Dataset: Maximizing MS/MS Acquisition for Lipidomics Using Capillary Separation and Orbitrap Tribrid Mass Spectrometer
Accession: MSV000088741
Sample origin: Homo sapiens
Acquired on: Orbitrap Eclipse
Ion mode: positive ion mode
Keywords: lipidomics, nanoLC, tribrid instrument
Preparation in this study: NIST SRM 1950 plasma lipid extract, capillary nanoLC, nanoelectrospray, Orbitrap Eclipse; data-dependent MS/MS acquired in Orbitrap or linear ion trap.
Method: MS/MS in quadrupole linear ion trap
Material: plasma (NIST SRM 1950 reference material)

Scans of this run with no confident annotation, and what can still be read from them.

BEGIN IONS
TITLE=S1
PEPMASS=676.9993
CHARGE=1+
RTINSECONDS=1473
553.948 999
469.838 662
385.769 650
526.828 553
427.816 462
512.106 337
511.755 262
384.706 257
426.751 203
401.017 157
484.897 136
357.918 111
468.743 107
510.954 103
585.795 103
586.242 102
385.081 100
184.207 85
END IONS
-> Likely inorganic or metal-containing ion. Estimated probability 0.65.

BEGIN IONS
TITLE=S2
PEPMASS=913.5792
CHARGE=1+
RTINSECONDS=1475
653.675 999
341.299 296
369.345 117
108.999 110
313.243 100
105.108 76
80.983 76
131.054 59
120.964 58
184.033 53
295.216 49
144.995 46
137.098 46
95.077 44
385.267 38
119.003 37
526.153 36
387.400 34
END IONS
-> Best ion formula, uncertain: C49H86O13P+. This ion alone may not settle the call. Much of the strong signal is not assigned to this ion.

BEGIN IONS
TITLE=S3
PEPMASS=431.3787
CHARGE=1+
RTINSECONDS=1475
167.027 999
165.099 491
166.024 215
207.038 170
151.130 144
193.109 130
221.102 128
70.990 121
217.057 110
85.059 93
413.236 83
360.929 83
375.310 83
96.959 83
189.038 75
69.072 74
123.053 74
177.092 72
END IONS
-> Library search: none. No confident formula.
